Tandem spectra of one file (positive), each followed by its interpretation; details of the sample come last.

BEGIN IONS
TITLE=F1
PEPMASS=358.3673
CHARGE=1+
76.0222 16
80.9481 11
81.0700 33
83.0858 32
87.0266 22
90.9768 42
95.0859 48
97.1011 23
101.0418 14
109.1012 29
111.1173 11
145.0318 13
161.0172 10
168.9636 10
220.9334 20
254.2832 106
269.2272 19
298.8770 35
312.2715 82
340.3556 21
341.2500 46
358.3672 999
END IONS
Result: Best ion formula, uncertain: C22H48NO2+. The call may need more than this one scan. The spectrum may be mixed. RT = 244 s Energy setting: 25.

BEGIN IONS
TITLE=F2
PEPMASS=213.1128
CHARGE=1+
82.9450 32
83.0856 18
85.0648 24
88.0760 171
93.0699 23 C7H9+ loss of C5H4N4
95.0855 22
99.0436 17
107.0856 24 C8H11+ loss of C4H2N4
111.0802 23
121.1009 18
130.0160 17
135.1164 20
149.0954 34
149.1320 28
153.0904 31
177.0902 79
177.1264 39
195.1008 38
195.1371 52
196.0863 125 C12H10N3+ loss of NH3
197.0942 348 C12H11N3+•
213.1125 999 C12H13N4+ precursor
END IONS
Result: Ion C12H13N4+, likely [M+H]+ of C12H12N4; structure open. RT = 244 s Energy setting: 25.
Possible structures for C12H12N4 [M+H]+ (probability): carbazole-3,6,9-triamine, Nc1ccc2c(c1)c1cc(N)ccc1n2N (0.13) | carbazole-2,7,9-triamine, Nc1ccc2c3ccc(N)cc3n(N)c2c1 (0.10) | 5,10-dihydrophenazine-2,8-diamine, Nc1ccc2c(c1)Nc1cc(N)ccc1N2 (0.05) | biphenylene-2,3,6,7-tetramine, Nc1cc2c(cc1N)-c1cc(N)c(N)cc1-2 (0.05) | other (0.67)

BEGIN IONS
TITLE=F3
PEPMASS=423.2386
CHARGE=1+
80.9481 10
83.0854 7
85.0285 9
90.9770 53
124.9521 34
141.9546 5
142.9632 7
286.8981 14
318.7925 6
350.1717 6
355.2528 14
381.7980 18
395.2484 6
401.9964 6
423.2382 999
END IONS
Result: Low-mass fragments fit 85.0285 C4H5O2+, 83.0854 C6H11+. No confident formula. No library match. RT = 244 s Energy setting: 25.

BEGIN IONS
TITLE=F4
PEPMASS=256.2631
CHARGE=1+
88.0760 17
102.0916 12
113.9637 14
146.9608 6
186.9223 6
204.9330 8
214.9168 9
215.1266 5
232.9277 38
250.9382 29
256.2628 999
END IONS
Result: Best ion formula, uncertain: C16H34NO+. The call may need more than this one scan. RT = 244 s Energy setting: 25.

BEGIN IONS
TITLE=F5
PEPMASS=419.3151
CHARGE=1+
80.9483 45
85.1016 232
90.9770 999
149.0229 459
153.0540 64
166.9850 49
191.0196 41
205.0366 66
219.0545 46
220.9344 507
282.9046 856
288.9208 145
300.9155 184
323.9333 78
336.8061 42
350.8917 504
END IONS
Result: Ion formula C26H43O4+; adduct and structure open. Some main peaks are unassigned, so the spectrum may be mixed. The spectrum may be mixed. RT = 247 s Energy setting: 25.

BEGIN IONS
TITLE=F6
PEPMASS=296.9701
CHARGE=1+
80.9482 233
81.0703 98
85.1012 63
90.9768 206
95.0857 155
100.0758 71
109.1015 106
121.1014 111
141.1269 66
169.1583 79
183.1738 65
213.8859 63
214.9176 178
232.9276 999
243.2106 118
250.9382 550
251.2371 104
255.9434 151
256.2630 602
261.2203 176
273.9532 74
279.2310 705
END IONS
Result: Low-mass fragments fit 95.0857 C7H11+, 85.1012 C6H13+, 81.0703 C6H9+. No confident formula. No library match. The spectrum may be mixed. RT = 246 s Energy setting: 25.

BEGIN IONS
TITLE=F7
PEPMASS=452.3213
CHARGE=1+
80.9485 120
82.9457 94
89.0599 427 C4H9O2+
90.9770 412
107.0709 76 C4H11O3+
111.0441 83 C6H7O2+
145.1219 708 C8H17O2+
149.0235 114 C8H5O3+
155.0699 429 C8H11O3+
157.0856 101 C8H13O3+
163.1323 999 C8H19O3+
185.0285 73 C4H9O8+
207.2645 75
214.7838 160
217.1060 353
239.1492 193 C10H23O6+
255.1598 209
273.1692 200
294.8388 66
316.8687 160
317.1957 736
352.2688 76 C17H38NO6+ loss of C5H8O2
END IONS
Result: Likely Bis[2-(2-butoxyethoxy)ethyl] hexandioate, CCCCOCCOCCOC(=O)CCCCC(=O)OCCOCCOCCCC or a close isomer (C22H42O8, [M+NH4]+). RT = 247 s Energy setting: 25.
Possible structures for C22H42O8 [M+NH4]+ (probability): Bis[2-(2-butoxyethoxy)ethyl] hexandioate, CCCCOCCOCCOC(=O)CCCCC(=O)OCCOCCOCCCC (0.34) | bis[2-(2-butoxyethoxy)ethyl] 2-propylpropanedioate, CCCCOCCOCCOC(=O)C(CCC)C(=O)OCCOCCOCCCC (0.04) | bis[2-[2-(2-methylpropoxy)ethoxy]ethyl] hexanedioate, CC(C)COCCOCCOC(=O)CCCCC(=O)OCCOCCOCC(C)C (0.04) | bis[2-(2-butoxyethoxy)ethyl] 3-methylpentanedioate, CCCCOCCOCCOC(=O)CC(C)CC(=O)OCCOCCOCCCC (0.03) | other (0.55)

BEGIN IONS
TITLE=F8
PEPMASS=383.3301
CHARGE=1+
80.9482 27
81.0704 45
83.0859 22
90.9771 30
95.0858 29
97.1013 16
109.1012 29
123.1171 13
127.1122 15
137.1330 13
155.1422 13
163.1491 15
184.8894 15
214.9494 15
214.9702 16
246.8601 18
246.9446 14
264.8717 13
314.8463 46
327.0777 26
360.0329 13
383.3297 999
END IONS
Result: Best ion formula, uncertain: C27H43O+. A better scan would help confirm this. RT = 245 s Energy setting: 25.

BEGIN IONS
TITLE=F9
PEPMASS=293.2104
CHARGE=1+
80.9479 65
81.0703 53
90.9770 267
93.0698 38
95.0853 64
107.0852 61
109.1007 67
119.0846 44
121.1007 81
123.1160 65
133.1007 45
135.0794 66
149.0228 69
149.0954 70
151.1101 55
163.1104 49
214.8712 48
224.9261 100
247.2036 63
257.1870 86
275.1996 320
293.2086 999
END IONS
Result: Losses from the precursor: H2O to 275.1996. Low-mass fragments fit 107.0852 C8H11+, 95.0853 C7H11+, 93.0698 C7H9+, 81.0703 C6H9+. No confident formula. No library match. RT = 247 s Energy setting: 25.

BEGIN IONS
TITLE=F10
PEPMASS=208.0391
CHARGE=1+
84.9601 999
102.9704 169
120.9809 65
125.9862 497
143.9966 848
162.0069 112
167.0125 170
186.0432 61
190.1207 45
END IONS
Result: Likely calcium adduct ion: CaC7H10N3O2+. RT = 244 s Energy setting: 25.

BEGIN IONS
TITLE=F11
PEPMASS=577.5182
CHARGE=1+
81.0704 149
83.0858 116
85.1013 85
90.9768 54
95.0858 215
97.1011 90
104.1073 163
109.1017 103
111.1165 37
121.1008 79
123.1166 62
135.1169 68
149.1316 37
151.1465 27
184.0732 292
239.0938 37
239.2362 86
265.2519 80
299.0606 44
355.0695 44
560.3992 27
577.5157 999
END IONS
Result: Low-mass fragments fit 135.1169 C10H15+, 123.1166 C9H15+, 121.1008 C9H13+, 111.1165 C8H15+, 109.1017 C8H13+, 104.1073 C5H14NO+, 97.1011 C7H13+, 95.0858 C7H11+, 85.1013 C6H13+, 83.0858 C6H11+, 81.0704 C6H9+. Commonly read as 104.1073 (choline), though other structures fit. No confident formula. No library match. RT = 246 s Energy setting: 25.

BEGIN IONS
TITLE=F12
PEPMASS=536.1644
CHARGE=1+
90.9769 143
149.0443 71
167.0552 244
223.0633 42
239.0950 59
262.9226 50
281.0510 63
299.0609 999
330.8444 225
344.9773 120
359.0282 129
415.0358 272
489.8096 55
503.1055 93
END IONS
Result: Reads as siloxane background ion. RT = 245 s Energy setting: 25.

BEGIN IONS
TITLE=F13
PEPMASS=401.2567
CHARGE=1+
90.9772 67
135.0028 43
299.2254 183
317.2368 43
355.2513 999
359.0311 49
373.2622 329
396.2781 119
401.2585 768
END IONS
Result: Losses from the precursor: CO to 373.2622, CH2O2 to 355.2513. No confident formula. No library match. RT = 245 s Energy setting: 25.

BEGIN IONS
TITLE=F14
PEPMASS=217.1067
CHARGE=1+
80.9482 337
83.0493 31 C5H7O+ loss of C5H10O4
83.0856 32 C6H11+ loss of C4H6O5
89.0601 67 C4H9O2+ loss of C6H8O3
90.9769 107
101.0597 33 C5H9O2+ loss of C5H8O3
111.0441 245 C6H7O2+ loss of C4H10O3
119.0852 39 C9H11+ loss of CH6O5
121.1007 28 C9H13+ loss of CH4O5
129.0544 92 C6H9O3+ loss of C4H8O2
133.1011 58
135.1165 31
143.0705 50 C7H11O3+ loss of C3H6O2
147.1162 41
155.0700 651 C8H11O3+ loss of C2H6O2
161.1319 33
173.0805 534 C8H13O4+ loss of C2H4O
199.0959 87 C10H15O4+ loss of H2O
217.1060 999 C10H17O5+ precursor
END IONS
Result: Ion C10H17O5+, likely [M+H]+ of C10H16O5; structure open. RT = 246 s Energy setting: 25.
Possible structures (probability): Lactone G (AA-DEG), O=C1CCCCC(=O)OCCOCCO1 as [M+H]+ (0.29) | bis(2-hydroxyethyl) hexanedioate, O=C(CCCCC(=O)OCCO)OCCO as [M+H-H2O]+ (0.05) | other (0.66)

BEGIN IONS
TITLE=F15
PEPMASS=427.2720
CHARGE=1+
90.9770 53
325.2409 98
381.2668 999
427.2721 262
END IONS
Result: Losses from the precursor: CH2O2 to 381.2668. Ranked ion formulas (unconfirmed): C20H43O7S+, score 0.09. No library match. RT = 247 s Energy setting: 25.

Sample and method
Organism: Homo sapiens
Acquired on: ABI Sciex 6600 TripleTOF
Study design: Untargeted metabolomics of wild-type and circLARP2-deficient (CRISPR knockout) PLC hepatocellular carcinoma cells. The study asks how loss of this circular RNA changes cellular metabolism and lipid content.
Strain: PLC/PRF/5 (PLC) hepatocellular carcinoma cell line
Material: Cultured cells
Genotype: circLARP2 knockout
Run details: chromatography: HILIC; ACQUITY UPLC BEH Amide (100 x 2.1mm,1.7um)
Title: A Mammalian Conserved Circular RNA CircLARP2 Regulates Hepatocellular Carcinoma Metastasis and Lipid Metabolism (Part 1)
